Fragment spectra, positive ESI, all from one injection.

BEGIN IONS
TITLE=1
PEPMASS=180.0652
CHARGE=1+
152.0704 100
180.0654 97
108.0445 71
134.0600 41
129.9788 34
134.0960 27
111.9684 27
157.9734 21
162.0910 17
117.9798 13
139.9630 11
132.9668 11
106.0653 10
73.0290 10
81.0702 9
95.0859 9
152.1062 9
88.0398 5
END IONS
Ion C9H10NO3+, likely [M+H]+ of C9H9NO3; structure open. RT 2.8 min.
Chance of each structure for C9H9NO3 [M+H]+: 0.06 Hippuric acid, O=C(O)CNC(=O)c1ccccc1 | 0.06 CC1C(=O)OCc2ccc(C=O)n21 | 0.04 N-(3,4-dihydroxyphenyl)prop-2-enamide, C=CC(=O)Nc1ccc(O)c(O)c1 | 0.84 not listed
Annotated peaks: 180.0654 C9H10NO3+ precursor | 152.0704 C8H10NO2+ | 134.0600 C8H8NO+ | 108.0445 C6H6NO+ | 106.0653 C7H8N+ | 88.0398 C3H6NO2+ | 81.0702 C6H9+ | 73.0290 C3H5O2+

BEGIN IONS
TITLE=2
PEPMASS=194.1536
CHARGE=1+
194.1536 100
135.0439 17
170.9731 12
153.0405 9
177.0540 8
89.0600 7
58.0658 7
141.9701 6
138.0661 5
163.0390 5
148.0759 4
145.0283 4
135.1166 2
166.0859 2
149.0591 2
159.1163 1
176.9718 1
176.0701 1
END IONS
Ion formula probably C12H20NO+. This spectrum alone may not be enough to confirm it. RT 2.7 min.

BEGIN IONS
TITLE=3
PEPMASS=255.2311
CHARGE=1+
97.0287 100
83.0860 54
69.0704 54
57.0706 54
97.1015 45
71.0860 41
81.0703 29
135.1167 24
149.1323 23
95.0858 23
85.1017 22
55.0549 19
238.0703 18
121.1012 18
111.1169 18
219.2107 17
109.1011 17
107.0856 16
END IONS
The ion is C16H31O2+. Likely class: Fatty Acyls. RT 2.7 min.
Annotated peaks: 219.2107 C16H27+ | 135.1167 C10H15+ | 121.1012 C9H13+ | 111.1169 C8H15+ | 109.1011 C8H13+ | 107.0856 C8H11+ | 97.1015 C7H13+ | 95.0858 C7H11+ | 85.1017 C6H13+ | 83.0860 C6H11+ | 81.0703 C6H9+ | 71.0860 C5H11+ | 69.0704 C5H9+ | 57.0706 C4H9+ | 55.0549 C4H7+

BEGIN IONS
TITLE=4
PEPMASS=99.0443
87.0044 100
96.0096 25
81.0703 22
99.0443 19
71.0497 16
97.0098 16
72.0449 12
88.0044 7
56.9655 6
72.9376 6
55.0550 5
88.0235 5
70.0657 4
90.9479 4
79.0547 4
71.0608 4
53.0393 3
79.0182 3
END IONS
Ion formula probably C5H7O2+. Some main peaks are unassigned, so the spectrum may be mixed. RT 2.7 min.

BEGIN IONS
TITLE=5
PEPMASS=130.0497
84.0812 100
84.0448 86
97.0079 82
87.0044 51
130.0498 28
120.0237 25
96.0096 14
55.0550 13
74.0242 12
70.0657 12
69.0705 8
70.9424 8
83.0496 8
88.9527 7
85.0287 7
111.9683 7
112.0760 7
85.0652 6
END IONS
The ion is C5H8NO3+. RT 2.8 min.

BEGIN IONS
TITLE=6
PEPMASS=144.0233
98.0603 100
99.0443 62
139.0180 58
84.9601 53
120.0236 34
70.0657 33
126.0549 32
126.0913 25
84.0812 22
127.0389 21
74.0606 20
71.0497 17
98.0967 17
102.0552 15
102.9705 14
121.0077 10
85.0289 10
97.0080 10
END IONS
By mass alone: 99.0443 C5H7O2+, 85.0289 C4H5O2+. RT 2.7 min.

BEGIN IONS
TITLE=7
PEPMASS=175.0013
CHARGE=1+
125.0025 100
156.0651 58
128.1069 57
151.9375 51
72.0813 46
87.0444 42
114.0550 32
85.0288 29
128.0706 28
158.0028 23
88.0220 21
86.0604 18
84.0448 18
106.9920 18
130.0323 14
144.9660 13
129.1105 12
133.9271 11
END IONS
No confident match or formula. RT 2.7 min.

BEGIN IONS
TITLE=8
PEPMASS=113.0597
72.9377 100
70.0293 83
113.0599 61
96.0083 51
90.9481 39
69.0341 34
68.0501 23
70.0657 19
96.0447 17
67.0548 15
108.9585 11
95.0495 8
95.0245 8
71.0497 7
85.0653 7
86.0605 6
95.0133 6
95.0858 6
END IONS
Precursor loses CH2O2 to 67.0548. By mass alone: 95.0495 C6H7O+. RT 2.7 min.

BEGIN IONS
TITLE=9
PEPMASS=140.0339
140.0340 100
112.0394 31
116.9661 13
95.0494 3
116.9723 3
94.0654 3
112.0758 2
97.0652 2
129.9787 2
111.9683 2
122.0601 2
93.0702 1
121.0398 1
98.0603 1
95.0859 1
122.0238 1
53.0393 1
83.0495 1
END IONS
Ion C6H6NO3+, likely [M+H]+ of C6H5NO3; structure open. RT 2.7 min.
Annotated peaks: 140.0340 C6H6NO3+ precursor | 112.0394 C5H6NO2+

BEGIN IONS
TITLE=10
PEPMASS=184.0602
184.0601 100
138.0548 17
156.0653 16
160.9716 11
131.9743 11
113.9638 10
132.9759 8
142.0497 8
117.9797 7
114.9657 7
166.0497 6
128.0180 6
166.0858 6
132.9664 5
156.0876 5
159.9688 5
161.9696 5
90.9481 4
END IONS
Ion formula probably C8H10NO4+. RT 2.7 min.

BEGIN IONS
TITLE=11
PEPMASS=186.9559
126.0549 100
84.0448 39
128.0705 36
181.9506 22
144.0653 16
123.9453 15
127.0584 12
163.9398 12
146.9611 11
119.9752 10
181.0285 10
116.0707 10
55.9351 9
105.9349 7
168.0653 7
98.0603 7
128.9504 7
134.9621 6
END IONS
Likely iron adduct ion: FeC4H5NO4+. RT 2.7 min.

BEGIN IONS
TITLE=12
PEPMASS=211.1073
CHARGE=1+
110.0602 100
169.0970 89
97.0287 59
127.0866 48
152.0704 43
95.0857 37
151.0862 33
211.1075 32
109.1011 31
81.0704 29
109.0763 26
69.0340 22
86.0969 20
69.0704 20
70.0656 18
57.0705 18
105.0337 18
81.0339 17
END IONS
Ion formula probably C10H15N2O3+. RT 2.8 min.
Annotated peaks: 211.1075 C10H15N2O3+ precursor | 169.0970 C8H13N2O2+ | 152.0704 C8H10NO2+ | 151.0862 C8H11N2O+ | 127.0866 C6H11N2O+ | 110.0602 C6H8NO+ | 109.1011 C8H13+ | 109.0763 C6H9N2+ | 105.0337 C7H5O+ | 97.0287 C5H5O2+ | 95.0857 C7H11+ | 86.0969 C5H12N+ | 81.0704 C6H9+ | 81.0339 C5H5O+ | 70.0656 C4H8N+ | 69.0704 C5H9+ | 69.0340 C4H5O+ | 57.0705 C4H9+

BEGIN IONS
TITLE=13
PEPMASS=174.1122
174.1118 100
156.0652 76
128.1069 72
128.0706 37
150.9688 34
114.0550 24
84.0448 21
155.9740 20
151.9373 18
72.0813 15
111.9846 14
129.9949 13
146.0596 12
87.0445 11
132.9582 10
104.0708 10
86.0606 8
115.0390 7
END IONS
Ion C8H16NO3+, likely [M+H]+ of C8H15NO3; structure open. Likely class: Carboxylic acids and derivatives. RT 2.7 min.
Annotated peaks: 174.1118 C8H16NO3+ precursor | 128.1069 C7H14NO+ | 128.0706 C6H10NO2+ | 115.0390 C5H7O3+ | 114.0550 C5H8NO2+ | 104.0708 C4H10NO2+ | 87.0445 C4H7O2+ | 86.0606 C4H8NO+ | 84.0448 C4H6NO+ | 72.0813 C4H10N+

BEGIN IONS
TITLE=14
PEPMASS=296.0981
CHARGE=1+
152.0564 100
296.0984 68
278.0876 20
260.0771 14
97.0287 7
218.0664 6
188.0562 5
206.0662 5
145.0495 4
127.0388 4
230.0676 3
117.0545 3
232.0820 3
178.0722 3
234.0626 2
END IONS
Ion C11H14N5O5+, likely [M+H]+ of C11H13N5O5; structure open. RT 2.8 min.
Annotated peaks: 296.0984 C11H14N5O5+ precursor | 278.0876 C11H12N5O4+ | 260.0771 C11H10N5O3+ | 218.0664 C9H8N5O2+ | 152.0564 C5H6N5O+ | 97.0287 C5H5O2+

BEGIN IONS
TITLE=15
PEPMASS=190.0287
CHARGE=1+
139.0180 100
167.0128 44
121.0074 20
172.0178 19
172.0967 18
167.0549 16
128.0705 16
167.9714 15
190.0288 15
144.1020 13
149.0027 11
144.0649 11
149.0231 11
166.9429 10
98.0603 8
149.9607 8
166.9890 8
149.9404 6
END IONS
Precursor loses H2O to 172.0178. By mass alone: 98.0603 C5H8NO+. RT 2.8 min.

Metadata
Sample origin: Mus musculus
Treatment: high-fat diet
Title: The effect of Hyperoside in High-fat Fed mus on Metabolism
